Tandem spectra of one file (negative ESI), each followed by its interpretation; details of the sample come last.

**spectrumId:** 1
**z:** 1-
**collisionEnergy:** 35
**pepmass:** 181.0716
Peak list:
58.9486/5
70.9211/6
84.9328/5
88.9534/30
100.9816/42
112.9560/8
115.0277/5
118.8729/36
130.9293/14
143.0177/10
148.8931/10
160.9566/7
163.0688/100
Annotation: Tentative composition C6H13O6-. Much of the strong signal is not assigned to this ion. RT = 85.2 min

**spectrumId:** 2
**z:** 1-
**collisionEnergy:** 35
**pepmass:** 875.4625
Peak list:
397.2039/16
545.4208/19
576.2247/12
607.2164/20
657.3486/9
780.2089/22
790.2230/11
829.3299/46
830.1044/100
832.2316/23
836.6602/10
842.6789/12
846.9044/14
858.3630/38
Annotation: Composition C43H71O18-; not identified further. This scan alone may not settle the call. Much of the strong signal is not assigned to this ion. RT = 85.2 min

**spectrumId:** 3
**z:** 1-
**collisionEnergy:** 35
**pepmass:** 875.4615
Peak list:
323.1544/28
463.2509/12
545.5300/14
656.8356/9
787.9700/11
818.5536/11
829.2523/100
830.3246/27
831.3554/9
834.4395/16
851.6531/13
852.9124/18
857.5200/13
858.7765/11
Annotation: Composition C43H71O18-; not identified further. This scan alone may not settle the call. Much of the strong signal is not assigned to this ion. RT = 85.2 min

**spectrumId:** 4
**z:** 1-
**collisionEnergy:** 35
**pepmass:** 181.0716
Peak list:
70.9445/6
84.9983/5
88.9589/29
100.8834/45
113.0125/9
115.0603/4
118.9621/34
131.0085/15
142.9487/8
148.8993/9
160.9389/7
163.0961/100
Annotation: Tentative composition C6H13O6-. Much of the strong signal is not assigned to this ion. RT = 85.3 min

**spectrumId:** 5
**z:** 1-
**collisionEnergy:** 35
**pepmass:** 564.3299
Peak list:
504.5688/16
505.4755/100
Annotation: Composition C27H51NO9P-; not identified further. This scan alone may not settle the call. Much of the strong signal is not assigned to this ion. RT = 85.3 min

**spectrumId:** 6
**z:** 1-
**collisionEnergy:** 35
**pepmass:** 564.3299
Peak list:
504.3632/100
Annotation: Composition C27H51NO9P-; not identified further. This scan alone may not settle the call. Much of the strong signal is not assigned to this ion. RT = 85.3 min

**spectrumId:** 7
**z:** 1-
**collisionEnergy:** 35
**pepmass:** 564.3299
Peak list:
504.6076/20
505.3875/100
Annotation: Composition C27H51NO9P-; not identified further. This scan alone may not settle the call. Much of the strong signal is not assigned to this ion. RT = 85.4 min

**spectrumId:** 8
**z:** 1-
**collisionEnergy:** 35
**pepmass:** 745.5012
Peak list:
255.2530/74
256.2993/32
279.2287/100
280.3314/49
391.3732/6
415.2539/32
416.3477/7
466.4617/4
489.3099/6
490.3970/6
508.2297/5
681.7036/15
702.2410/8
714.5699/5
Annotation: Likely formula C40H75O10P ([M-H]-, ion C40H74O10P-). Much of the strong signal is not assigned to this ion. RT = 85.6 min

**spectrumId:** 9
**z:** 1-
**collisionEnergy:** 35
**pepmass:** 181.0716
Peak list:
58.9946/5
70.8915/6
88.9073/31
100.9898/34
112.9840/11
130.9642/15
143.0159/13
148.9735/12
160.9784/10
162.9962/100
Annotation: Tentative composition C6H13O6-. Much of the strong signal is not assigned to this ion. RT = 85.7 min

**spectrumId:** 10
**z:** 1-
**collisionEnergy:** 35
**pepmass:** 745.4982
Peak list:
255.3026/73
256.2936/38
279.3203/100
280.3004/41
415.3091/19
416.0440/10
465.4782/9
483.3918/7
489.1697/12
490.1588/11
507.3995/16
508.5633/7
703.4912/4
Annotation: Tentative composition C40H74O10P-. This scan alone may not settle the call. Much of the strong signal is not assigned to this ion. RT = 85.7 min

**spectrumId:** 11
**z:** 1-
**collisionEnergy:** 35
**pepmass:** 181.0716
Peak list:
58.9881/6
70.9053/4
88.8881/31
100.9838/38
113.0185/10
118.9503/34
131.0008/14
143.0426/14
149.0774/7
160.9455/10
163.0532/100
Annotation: Tentative composition C6H13O6-. Much of the strong signal is not assigned to this ion. RT = 85.7 min

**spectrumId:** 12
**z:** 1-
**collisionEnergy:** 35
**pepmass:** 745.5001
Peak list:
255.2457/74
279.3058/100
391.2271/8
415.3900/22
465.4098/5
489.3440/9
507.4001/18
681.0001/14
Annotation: Tentative composition C40H74O10P-. This scan alone may not settle the call. RT = 85.7 min

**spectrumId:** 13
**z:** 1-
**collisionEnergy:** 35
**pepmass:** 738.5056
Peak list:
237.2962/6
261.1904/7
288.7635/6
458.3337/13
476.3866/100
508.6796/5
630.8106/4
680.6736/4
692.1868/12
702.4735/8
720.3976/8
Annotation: Tentative formulas, best first: C41H73NO8P- (score 0.28, explains 36%). RT = 86.0 min

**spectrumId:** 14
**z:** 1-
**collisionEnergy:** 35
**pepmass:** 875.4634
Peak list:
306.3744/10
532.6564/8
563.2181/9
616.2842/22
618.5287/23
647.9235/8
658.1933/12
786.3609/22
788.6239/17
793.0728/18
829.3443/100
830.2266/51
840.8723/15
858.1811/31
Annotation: Tentative composition C43H71O18-. This scan alone may not settle the call. Much of the strong signal is not assigned to this ion. RT = 86.1 min

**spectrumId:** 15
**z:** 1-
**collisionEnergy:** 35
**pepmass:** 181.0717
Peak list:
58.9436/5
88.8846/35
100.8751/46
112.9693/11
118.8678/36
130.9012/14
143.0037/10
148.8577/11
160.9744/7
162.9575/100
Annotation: Tentative composition C6H13O6-. Much of the strong signal is not assigned to this ion. RT = 86.2 min

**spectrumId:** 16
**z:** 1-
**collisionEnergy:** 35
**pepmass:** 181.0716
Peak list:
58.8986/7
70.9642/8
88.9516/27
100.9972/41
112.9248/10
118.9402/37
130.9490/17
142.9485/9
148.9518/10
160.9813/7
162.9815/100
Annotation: Tentative composition C6H13O6-. Much of the strong signal is not assigned to this ion. RT = 86.2 min

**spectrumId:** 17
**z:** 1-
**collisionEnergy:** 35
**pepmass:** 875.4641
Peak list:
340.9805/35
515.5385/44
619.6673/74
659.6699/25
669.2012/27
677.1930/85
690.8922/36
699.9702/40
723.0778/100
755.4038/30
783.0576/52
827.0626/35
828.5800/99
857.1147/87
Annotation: Tentative composition C43H71O18-. Much of the strong signal is not assigned to this ion. RT = 86.3 min

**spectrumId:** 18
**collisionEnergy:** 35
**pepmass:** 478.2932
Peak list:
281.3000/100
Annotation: Composition C23H45NO7P-; not identified further. This scan alone may not settle the call. RT = 86.3 min

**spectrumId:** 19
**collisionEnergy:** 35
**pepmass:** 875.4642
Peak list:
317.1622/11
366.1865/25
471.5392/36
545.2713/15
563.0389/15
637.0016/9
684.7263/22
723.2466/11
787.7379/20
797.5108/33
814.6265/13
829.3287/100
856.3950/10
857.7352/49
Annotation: Tentative composition C43H71O18-. This scan alone may not settle the call. Much of the strong signal is not assigned to this ion. RT = 86.3 min

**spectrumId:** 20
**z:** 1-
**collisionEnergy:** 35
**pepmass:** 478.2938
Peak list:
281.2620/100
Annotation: Composition C23H45NO7P-; not identified further. This scan alone may not settle the call. RT = 86.4 min

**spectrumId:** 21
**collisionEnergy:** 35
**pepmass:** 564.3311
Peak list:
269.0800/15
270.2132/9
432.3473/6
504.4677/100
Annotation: Tentative composition C27H51NO9P-. Much of the strong signal is not assigned to this ion. RT = 86.4 min

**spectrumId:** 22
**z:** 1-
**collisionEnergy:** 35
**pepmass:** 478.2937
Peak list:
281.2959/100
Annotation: Composition C23H45NO7P-; not identified further. This scan alone may not settle the call. RT = 86.5 min

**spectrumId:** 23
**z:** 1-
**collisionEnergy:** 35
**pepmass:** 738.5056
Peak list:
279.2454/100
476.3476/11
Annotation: Tentative formulas, best first: C43H68N3O7- (score 0.36, explains 81%); C45H73NO3PS- (score 0.12, explains 87%). RT = 86.5 min

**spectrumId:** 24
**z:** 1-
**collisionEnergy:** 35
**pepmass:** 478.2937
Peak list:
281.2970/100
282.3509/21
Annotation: Composition C23H45NO7P-; not identified further. This scan alone may not settle the call. RT = 86.5 min

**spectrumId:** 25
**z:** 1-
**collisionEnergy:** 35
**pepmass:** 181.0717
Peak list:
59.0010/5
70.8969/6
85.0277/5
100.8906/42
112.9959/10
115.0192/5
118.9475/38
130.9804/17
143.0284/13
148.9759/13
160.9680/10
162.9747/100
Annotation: Tentative composition C6H13O6-. Much of the strong signal is not assigned to this ion. RT = 86.6 min

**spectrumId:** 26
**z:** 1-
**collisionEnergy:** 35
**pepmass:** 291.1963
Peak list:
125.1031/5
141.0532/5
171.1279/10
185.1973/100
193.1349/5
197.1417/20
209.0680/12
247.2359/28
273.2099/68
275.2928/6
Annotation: Composition C18H27O3-; not identified further. This scan alone may not settle the call. Much of the strong signal is not assigned to this ion. RT = 86.6 min

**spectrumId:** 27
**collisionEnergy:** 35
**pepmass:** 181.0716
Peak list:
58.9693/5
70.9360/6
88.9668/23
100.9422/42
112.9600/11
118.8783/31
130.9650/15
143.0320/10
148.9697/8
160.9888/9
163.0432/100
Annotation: Tentative composition C6H13O6-. Much of the strong signal is not assigned to this ion. RT = 86.7 min

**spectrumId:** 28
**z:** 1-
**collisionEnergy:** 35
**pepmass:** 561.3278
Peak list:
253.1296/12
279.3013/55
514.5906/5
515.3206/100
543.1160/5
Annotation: Tentative composition C28H49O11-. RT = 86.8 min.
Peak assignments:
- 253.1296: C10H21O7-
- 515.3206: C27H47O9- loss of CH2O2

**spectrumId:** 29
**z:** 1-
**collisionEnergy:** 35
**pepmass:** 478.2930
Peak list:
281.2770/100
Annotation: Tentative composition C23H45NO7P-. This scan alone may not settle the call. RT = 86.9 min

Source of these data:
Listed for the study as a whole: Petroselinum crispum, blank sample
Instrument: LTQ-FT (Thermo Fisher Scientific)
Sample: tissue: shoot; cultivar: Paramount; organism: Petroselinum crispum; treatment: cultivation shelf grown
Dataset: LC-MS analysis of parsley
